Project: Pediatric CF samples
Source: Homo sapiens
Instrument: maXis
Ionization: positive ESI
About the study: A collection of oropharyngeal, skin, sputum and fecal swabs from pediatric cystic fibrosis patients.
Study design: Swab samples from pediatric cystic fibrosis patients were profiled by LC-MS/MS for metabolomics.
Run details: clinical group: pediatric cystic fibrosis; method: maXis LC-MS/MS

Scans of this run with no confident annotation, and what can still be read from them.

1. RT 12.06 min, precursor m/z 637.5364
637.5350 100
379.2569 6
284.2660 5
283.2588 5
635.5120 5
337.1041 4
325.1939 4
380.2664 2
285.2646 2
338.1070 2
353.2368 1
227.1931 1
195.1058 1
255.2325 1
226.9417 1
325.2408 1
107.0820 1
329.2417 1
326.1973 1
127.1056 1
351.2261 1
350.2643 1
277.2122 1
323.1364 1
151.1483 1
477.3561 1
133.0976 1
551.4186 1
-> Best ion formula, uncertain: C39H73O6+. A better scan would help confirm this.

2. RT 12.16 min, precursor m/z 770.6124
262.2509 100 C18H32N+
572.5399 24 C38H70NO2+
590.5576 17
328.3236 17
280.2622 13 C18H34NO+
704.6160 11
768.5747 11
250.2467 11
573.5272 11 C41H67N+•
233.2271 11
263.2524 11
560.5400 9 C37H70NO2+
767.5514 9
705.6238 9
631.4722 8
631.5108 8 C36H71O8+
591.5417 8
603.5117 8
767.6512 7
485.3018 7
370.2282 7
753.6094 7
217.1897 6
95.0811 6
425.2179 6
109.0985 6
114.1346 6
173.1316 6 C13H17+
-> Ion C44H84NO9+, likely [M+H]+ of C44H83NO9; structure open. Likely class: Sphingolipids.

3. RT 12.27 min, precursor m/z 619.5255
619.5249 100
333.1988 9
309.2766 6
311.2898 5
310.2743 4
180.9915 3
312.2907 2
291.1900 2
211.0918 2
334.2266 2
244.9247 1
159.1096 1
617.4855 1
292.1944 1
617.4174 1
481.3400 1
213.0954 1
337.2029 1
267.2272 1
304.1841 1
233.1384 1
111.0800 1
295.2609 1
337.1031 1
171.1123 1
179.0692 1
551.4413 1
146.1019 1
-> Best ion formula, uncertain: C39H71O5+. A better scan would help confirm this.

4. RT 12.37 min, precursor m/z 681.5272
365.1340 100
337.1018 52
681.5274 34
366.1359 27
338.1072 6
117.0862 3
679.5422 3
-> Tentative formulas, best first: C37H75N2NaO5P+ (score 0.13, explains 76%).

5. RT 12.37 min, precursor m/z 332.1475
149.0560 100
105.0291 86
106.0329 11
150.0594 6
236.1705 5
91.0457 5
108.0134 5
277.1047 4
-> The ion is C18H22NO5+. A better scan would help confirm this. Some main peaks are unassigned, so the spectrum may be mixed.

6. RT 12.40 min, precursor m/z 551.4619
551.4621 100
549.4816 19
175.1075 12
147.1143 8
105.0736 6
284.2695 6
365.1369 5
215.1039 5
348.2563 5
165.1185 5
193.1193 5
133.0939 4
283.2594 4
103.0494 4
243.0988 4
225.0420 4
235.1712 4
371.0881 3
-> The ion is C32H64NaO5+. Another ion of the same compound would help confirm this.

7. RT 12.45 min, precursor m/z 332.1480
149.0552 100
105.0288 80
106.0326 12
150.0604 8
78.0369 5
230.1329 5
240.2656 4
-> The ion is C18H22NO5+. A better scan would help confirm this. Some main peaks are unassigned, so the spectrum may be mixed.

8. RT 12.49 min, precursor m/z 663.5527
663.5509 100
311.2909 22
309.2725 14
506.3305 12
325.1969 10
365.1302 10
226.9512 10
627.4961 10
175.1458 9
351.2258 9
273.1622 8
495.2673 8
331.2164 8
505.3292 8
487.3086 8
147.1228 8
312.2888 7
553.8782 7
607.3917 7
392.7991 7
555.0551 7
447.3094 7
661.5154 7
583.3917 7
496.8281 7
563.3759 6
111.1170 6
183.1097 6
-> Best ion formula, uncertain: C41H75O6+. A better scan would help confirm this.

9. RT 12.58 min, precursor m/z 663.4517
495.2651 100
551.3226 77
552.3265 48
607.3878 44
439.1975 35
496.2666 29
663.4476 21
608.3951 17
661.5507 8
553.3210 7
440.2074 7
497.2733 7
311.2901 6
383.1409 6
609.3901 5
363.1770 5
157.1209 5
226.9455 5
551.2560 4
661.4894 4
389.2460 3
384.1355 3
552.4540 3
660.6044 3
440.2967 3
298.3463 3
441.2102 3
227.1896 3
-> The ion is C42H64O4P+. A better scan would help confirm this.

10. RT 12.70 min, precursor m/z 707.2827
365.1343 100 C20H22NaO5+
551.3330 19
705.5643 15
663.4565 13
366.1370 12
607.3888 10
687.1308 9
495.2657 8
686.7946 7
687.8029 5
255.2277 5
411.3666 4
608.3898 4
141.0851 4
664.4617 4
207.1389 4
552.3270 3
552.3781 3
368.1429 3
-> Best ion formula, uncertain: C40H44NaO10+. A better scan would help confirm this.

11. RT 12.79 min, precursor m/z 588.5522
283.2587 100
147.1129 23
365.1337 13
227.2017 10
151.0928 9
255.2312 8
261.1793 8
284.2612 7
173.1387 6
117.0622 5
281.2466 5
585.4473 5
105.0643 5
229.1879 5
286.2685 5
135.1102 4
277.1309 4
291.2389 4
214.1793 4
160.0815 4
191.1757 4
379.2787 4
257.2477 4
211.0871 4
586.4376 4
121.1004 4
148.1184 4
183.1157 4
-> Best ion formula, uncertain: C35H74NO5+. A better scan would help confirm this. Some main peaks are unassigned, so the spectrum may be mixed.

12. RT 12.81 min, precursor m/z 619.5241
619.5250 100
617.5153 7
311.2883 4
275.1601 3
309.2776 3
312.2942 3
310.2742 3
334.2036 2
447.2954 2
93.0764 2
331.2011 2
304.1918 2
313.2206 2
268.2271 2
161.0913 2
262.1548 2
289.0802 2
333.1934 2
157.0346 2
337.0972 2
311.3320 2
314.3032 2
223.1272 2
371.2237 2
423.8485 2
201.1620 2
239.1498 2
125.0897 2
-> Best ion formula, uncertain: C39H71O5+. A better scan would help confirm this.

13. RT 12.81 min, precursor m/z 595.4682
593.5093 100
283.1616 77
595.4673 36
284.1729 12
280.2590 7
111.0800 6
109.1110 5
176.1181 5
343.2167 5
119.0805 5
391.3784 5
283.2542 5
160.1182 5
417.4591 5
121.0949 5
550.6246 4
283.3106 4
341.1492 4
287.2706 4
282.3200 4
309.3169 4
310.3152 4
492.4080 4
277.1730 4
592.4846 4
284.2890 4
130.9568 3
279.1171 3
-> Best ion formula, uncertain: C39H63O4+. A better scan would help confirm this. Some main peaks are unassigned, so the spectrum may be mixed.

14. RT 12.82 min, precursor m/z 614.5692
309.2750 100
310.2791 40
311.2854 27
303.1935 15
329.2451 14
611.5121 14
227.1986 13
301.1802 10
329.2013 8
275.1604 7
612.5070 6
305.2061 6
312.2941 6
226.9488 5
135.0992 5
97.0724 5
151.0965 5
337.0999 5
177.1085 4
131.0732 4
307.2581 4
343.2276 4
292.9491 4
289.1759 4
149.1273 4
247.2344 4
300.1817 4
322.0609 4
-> Best ion formula, uncertain: C37H76NO5+. Some main peaks are unassigned, so the spectrum may be mixed.

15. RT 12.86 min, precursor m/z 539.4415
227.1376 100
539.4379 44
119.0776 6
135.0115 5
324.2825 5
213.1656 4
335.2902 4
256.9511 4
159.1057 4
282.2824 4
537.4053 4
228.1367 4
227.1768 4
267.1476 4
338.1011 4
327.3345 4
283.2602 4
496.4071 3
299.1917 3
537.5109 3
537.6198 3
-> Tentative formulas, best first: C31H59N2O5+ (score 0.09, explains 37%).
